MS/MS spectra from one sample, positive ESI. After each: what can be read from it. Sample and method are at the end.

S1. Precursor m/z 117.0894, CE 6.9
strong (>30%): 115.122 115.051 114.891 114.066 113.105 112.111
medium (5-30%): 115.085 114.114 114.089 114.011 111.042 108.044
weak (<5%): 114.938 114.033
Formula: undetermined. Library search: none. RT = 5.2 min

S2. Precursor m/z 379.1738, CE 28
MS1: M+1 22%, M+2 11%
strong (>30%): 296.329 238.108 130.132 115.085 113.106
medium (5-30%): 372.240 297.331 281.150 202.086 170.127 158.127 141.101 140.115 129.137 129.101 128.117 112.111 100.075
Low-mass fragments fit 170.127 C8H16N3O+, 130.132 C6H16N3+, 115.085 C5H11N2O+, 113.106 C6H13N2+, 112.111 C7H14N+. Ranked ion formulas (unconfirmed): C21H23N4O3+ (score 0.46, explains 75%). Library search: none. RT = 5.3 min

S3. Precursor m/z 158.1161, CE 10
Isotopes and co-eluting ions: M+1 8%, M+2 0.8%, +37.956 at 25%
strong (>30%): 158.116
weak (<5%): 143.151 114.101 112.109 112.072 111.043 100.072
Tentative composition C8H16NO2+. RT = 5.3 min

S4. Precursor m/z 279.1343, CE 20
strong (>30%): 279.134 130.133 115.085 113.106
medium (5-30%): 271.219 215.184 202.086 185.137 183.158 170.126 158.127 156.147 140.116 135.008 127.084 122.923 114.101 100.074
Low-mass fragments fit 115.085 C5H11N2O+, 114.101 C5H12N3+, 113.106 C6H13N2+. Formula: undetermined. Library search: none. RT = 5.3 min

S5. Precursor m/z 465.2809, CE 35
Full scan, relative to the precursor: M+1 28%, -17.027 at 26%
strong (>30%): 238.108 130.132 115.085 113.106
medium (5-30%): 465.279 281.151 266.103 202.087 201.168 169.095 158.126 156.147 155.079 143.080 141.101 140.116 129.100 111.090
Low-mass fragments fit 143.080 C6H11N2O2+, 140.116 C7H14N3+, 130.132 C6H16N3+, 115.085 C5H11N2O+, 113.106 C6H13N2+. Formula: undetermined. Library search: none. RT = 5.3 min

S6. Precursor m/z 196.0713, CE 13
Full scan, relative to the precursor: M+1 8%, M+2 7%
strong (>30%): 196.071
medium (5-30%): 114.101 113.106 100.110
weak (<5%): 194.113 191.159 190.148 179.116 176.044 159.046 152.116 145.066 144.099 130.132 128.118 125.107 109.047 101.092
Tentative composition C8H15KNO2+. Another ion of the same compound would help confirm this. RT = 5.2 min

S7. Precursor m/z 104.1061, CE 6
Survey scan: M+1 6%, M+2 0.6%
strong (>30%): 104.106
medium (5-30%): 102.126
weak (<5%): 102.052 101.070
Tentative composition C5H14NO+. May be an in-source fragment. RT = 5.3 min

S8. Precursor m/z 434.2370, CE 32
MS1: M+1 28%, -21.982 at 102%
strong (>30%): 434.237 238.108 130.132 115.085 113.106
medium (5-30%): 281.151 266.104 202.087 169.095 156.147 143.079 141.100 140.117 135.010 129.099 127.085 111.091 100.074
Low-mass fragments fit 140.117 C7H14N3+, 130.132 C6H16N3+, 115.085 C5H11N2O+, 113.106 C6H13N2+, 111.091 C6H11N2+. Formula: undetermined. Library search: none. RT = 5.3 min

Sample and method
Species: Homo sapiens
Mass spectrometer: Agilent 6550 QTOF
Sample: method: HILIC positive mode; material: follicular fluid; fertility status: Control; sample source: Follicular fluid
Data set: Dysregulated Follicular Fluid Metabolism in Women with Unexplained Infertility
